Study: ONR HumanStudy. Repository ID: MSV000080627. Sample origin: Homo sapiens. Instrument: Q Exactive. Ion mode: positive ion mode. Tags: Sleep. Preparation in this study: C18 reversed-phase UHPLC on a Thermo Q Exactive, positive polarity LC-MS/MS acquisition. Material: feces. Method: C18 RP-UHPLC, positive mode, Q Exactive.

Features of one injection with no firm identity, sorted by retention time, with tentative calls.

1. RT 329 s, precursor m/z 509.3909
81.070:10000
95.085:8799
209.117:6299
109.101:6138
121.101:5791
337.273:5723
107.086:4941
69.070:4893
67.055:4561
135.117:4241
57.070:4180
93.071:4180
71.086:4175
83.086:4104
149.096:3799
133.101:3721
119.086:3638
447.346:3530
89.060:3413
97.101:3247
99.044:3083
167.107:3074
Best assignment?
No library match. Formula: undetermined. Fragments with one fitting formula: 135.117 C10H15+, 133.101 C10H13+, 121.101 C9H13+, 119.086 C9H11+, 109.101 C8H13+, 107.086 C8H11+, 97.101 C7H13+, 95.085 C7H11+, 93.071 C7H9+, 89.060 C4H9O2+, 83.086 C6H11+, 81.070 C6H9+, 71.086 C5H11+, 69.070 C5H9+, 67.055 C5H7+, 57.070 C4H9+. Commonly read as 89.060 (polyethylene glycol unit), though other structures fit.

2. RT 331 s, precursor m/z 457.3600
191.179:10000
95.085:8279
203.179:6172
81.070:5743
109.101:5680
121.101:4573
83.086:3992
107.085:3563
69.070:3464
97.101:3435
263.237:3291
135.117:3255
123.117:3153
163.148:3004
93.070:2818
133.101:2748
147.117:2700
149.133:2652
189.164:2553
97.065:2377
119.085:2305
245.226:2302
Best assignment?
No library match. Formula: undetermined. Fragments with one fitting formula: 163.148 C12H19+, 149.133 C11H17+, 147.117 C11H15+, 135.117 C10H15+, 133.101 C10H13+, 123.117 C9H15+, 121.101 C9H13+, 119.085 C9H11+, 109.101 C8H13+, 107.085 C8H11+, 97.101 C7H13+, 95.085 C7H11+, 93.070 C7H9+, 83.086 C6H11+, 81.070 C6H9+, 69.070 C5H9+.

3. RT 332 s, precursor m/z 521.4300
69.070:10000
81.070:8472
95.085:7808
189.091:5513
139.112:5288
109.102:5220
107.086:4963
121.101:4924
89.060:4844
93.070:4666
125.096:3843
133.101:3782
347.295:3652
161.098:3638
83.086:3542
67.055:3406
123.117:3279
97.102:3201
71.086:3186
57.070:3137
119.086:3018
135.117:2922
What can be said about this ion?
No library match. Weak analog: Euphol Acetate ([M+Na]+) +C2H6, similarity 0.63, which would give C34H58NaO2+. Formula: undetermined. Fragments with one fitting formula: 135.117 C10H15+, 133.101 C10H13+, 123.117 C9H15+, 121.101 C9H13+, 119.086 C9H11+, 107.086 C8H11+, 97.102 C7H13+, 95.085 C7H11+, 93.070 C7H9+, 89.060 C4H9O2+, 83.086 C6H11+, 81.070 C6H9+, 71.086 C5H11+, 69.070 C5H9+, 67.055 C5H7+, 57.070 C4H9+. Commonly read as 89.060 (polyethylene glycol unit), though other structures fit.

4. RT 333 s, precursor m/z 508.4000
81.070:10000 <C6H9+>
95.085:8296 <C7H11+>
107.086:6460 <C8H11+>
109.101:6392 <C8H13+>
121.101:5796 <C9H13+>
135.117:5503 <C10H15+>
93.070:5210 <C7H9+>
69.070:4775 <C5H9+>
71.086:4714 <C5H11+>
133.101:4612 <C10H13+>
67.055:4597 <C5H7+>
119.085:3867 <C9H11+>
105.070:3804 <C8H9+>
473.363:3796 <C30H49O4+>
125.096:3662
83.086:3647 <C6H11+>
97.101:3608 <C7H13+>
145.101:3521 <C11H13+>
161.132:3423 <C12H17+>
123.117:3335 <C9H15+>
149.133:3315 <C11H17+>
447.348:3274 <C28H47O4+>
Best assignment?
C30H54NO5+; most likely C30H50O5 as [M+NH4]+. No structure assigned.
Candidates for C30H50O5 [M+NH4]+, with the chance of each: C=C(C)C1CCC2(C)C(CCC3C(C4(C)CCC(O)(C(C)(C)O)O4)CCC32C)C1(C)CCC(=O)O 0.11 | C=C(C)C(CCC(C)(O)C1CCC2(C)C1CCC1C(C)(CCC(=O)O)C(C(=C)C)CCC12C)OO 0.08 | not listed 0.81

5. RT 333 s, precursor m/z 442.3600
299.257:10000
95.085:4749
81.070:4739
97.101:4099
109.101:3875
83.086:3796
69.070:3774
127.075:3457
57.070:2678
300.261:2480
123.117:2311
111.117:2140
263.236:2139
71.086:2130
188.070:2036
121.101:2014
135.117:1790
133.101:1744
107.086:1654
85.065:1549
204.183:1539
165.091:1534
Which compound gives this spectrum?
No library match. Formula: undetermined. Fragments with one fitting formula: 135.117 C10H15+, 133.101 C10H13+, 123.117 C9H15+, 121.101 C9H13+, 111.117 C8H15+, 109.101 C8H13+, 107.086 C8H11+, 97.101 C7H13+, 95.085 C7H11+, 83.086 C6H11+, 81.070 C6H9+, 71.086 C5H11+, 69.070 C5H9+, 57.070 C4H9+.

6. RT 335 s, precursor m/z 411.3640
95.085:10000 <C7H11+>
371.162:7095
81.070:6357 <C6H9+>
163.150:6294
109.101:5762 <C8H13+>
121.101:5640 <C9H13+>
107.085:4265 <C8H11+>
203.180:3975 <C15H23+>
411.363:3584 <C29H47O+ precursor>
135.117:3567 <C10H15+>
83.086:3433 <C6H11+>
69.070:3037 <C5H9+>
133.101:2988 <C10H13+>
149.133:2949 <C11H17+>
93.070:2808 <C7H9+>
175.151:2781
123.117:2708 <C9H15+>
189.164:2661 <C14H21+>
119.087:2432
57.070:2400 <C4H9+>
191.180:2391 <C14H23+>
97.101:2389 <C7H13+>
What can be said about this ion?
C29H47O+; most likely C29H46O as [M+H]+. No structure assigned.

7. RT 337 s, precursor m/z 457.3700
95.085:10000 <C7H11+>
81.070:7585 <C6H9+>
165.091:7280 <C10H13O2+>
69.070:5582 <C5H9+>
83.086:5386 <C6H11+>
109.101:5357 <C8H13+>
97.101:5297 <C7H13+>
57.070:4738 <C4H9+>
100.077:4594
107.086:4406 <C8H11+>
135.117:4317 <C10H15+>
121.103:3594
67.055:3507 <C5H7+>
123.117:3337 <C9H15+>
93.070:3334 <C7H9+>
71.086:3184 <C5H11+>
133.103:3081
163.150:3037
149.134:2965
447.346:2852
119.086:2769 <C9H11+>
125.098:2575
What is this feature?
Best ion formula, uncertain: C30H49O3+.

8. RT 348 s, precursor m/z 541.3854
541.387:10000 <C32H54NaO5+ precursor>
81.071:1415 <C6H9+>
89.060:1260
59.061:1187
95.086:1111 <C7H11+>
57.071:898 <C4H9+>
165.092:884
205.087:557
71.086:524 <C5H11+>
183.104:519
135.118:502
109.102:495 <C8H13+>
133.087:479
83.086:477 <C6H11+>
99.045:468 <C5H7O2+>
97.102:455 <C7H13+>
93.071:446 <C7H9+>
151.077:443
147.119:398
447.353:397
85.102:387 <C6H13+>
153.092:359
Annotation?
Best ion formula, uncertain: C32H54NaO5+. Another ion of the same compound would help confirm this.

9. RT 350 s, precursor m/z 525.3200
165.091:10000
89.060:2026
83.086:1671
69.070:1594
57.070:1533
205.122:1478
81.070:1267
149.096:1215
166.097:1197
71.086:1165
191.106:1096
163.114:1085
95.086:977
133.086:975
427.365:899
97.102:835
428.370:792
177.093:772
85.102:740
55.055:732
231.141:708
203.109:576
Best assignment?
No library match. Formula candidates: C24H49N2O8S+, score 0.09. Fragments with one fitting formula: 133.086 C6H13O3+, 97.102 C7H13+, 95.086 C7H11+, 89.060 C4H9O2+, 85.102 C6H13+, 83.086 C6H11+, 81.070 C6H9+, 71.086 C5H11+, 69.070 C5H9+, 57.070 C4H9+, 55.055 C4H7+. Commonly read as 89.060 (polyethylene glycol unit), though other structures fit.

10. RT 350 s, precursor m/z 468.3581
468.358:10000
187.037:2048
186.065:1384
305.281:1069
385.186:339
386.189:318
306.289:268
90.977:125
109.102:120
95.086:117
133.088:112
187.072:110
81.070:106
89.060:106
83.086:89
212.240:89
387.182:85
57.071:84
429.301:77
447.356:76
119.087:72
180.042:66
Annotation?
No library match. Formula candidates: C29H46N3O2+, score 0.18. Fragments with one fitting formula: 109.102 C8H13+, 95.086 C7H11+, 89.060 C4H9O2+, 81.070 C6H9+.

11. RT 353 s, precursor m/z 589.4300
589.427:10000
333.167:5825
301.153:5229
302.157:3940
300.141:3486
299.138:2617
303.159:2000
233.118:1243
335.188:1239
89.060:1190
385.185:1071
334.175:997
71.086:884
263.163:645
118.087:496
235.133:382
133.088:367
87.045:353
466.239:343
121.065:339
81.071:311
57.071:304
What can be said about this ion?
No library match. Formula: undetermined. Fragments with one fitting formula: 121.065 C8H9O+, 118.087 C5H12NO2+, 89.060 C4H9O2+, 81.071 C6H9+, 71.086 C5H11+, 57.071 C4H9+. Commonly read as 89.060 (polyethylene glycol unit), though other structures fit.

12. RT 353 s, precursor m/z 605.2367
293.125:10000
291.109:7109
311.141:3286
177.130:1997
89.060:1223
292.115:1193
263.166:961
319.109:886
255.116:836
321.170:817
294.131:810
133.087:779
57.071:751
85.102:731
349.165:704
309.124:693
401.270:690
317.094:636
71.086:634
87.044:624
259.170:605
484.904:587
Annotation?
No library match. Formula: undetermined. Fragments with one fitting formula: 133.087 C6H13O3+, 89.060 C4H9O2+, 87.044 C4H7O2+, 85.102 C6H13+, 71.086 C5H11+, 57.071 C4H9+.

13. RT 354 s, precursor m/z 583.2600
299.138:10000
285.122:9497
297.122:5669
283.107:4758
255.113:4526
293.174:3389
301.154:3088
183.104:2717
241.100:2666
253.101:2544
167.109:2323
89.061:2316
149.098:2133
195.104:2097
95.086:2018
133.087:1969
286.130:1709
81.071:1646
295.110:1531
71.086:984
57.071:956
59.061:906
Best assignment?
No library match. Formula: undetermined. Fragments with one fitting formula: 95.086 C7H11+, 89.061 C4H9O2+, 81.071 C6H9+, 71.086 C5H11+, 59.061 C2H7N2+, 57.071 C4H9+. Commonly read as 89.061 (polyethylene glycol unit), though other structures fit.

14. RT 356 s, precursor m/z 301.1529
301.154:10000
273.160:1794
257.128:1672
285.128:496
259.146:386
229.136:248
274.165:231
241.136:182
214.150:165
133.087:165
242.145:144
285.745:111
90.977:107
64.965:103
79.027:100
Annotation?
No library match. Formula candidates: C17H21N2O3+, score 0.15; C13H27NaO4P+, score 0.11. Fragments with one fitting formula: 133.087 C6H13O3+.

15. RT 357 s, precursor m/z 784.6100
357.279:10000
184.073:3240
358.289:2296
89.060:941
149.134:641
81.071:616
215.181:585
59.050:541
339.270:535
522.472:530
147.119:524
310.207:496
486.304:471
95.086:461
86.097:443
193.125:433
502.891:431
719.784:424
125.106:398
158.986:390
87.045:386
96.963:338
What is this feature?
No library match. Formula: undetermined. Fragments with one fitting formula: 89.060 C4H9O2+, 81.071 C6H9+, 59.050 C3H7O+.

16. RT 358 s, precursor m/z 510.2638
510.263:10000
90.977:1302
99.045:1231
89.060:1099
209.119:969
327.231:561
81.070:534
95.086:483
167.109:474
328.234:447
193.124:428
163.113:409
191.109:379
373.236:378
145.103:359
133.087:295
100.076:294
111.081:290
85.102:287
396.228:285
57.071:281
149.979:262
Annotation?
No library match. Formula: undetermined. Fragments with one fitting formula: 111.081 C7H11O+, 100.076 C5H10NO+, 99.045 C5H7O2+, 95.086 C7H11+, 89.060 C4H9O2+, 85.102 C6H13+, 81.070 C6H9+, 57.071 C4H9+. Commonly read as 89.060 (polyethylene glycol unit), though other structures fit.

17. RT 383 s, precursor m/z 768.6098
357.279:10000 <C24H37O2+>
359.294:2932 <C24H39O2+>
358.289:2876 <C24H38O2+•>
195.141:1247
135.118:1238
149.134:1232
226.954:1224
90.977:1210
81.071:1152 <C6H9+>
59.050:917 <C3H7O+>
95.086:695 <C7H11+>
158.965:686
189.166:686
163.150:573
339.272:553
360.301:514
184.076:493 <C12H10NO+>
121.102:463 <C9H13+>
215.182:460
147.119:427
221.156:414
341.289:409
What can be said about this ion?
[M+NH4]+ of C48H78O6; a weak lead is CC(CCC(=O)O)C1CCC2C3CCC4CC(OC(=O)CCC(C)C5CCC6C7C(O)CC8CC(O)CCC8(C)C7CCC56C)CCC4(C)C3CCC12C or something close to it.
Candidates for C48H78O6 [M+NH4]+, with the chance of each: CC(CCC(=O)O)C1CCC2C3CCC4CC(OC(=O)CCC(C)C5CCC6C7C(O)CC8CC(O)CCC8(C)C7CCC56C)CCC4(C)C3CCC12C 0.06 | CC(CCC(=O)O)C1CCC2C3CCC4CC(OC(=O)CCC(C)C5CCC6C7CC(O)C8CC(O)CCC8(C)C7CCC56C)CCC4(C)C3CCC12C 0.05 | CC(CCC(=O)OC1CCC2(C)C(C1)CC(O)C1C2CCC2(C)C(C(C)CCC(=O)O)CCC12)C1CCC2C3C(O)CC4CCCCC4(C)C3CCC12C 0.04 | not listed 0.85

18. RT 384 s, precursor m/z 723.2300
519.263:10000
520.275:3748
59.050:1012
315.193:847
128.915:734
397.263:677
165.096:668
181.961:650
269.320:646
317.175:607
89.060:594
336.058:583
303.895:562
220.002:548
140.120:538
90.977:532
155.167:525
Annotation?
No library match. Formula: undetermined. Fragments with one fitting formula: 89.060 C4H9O2+, 59.050 C3H7O+.

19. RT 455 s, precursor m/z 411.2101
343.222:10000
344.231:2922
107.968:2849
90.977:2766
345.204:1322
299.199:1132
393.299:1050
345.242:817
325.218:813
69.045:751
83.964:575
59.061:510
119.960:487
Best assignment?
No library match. Formula: undetermined. Fragments with one fitting formula: 69.045 C3H5N2+, 59.061 C2H7N2+.

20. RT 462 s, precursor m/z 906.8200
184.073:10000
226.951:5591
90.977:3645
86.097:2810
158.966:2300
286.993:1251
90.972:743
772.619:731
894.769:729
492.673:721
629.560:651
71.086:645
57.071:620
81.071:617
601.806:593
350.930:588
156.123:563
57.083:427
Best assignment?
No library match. Formula: undetermined. Fragments with one fitting formula: 86.097 C5H12N+, 81.071 C6H9+, 71.086 C5H11+, 57.071 C4H9+.
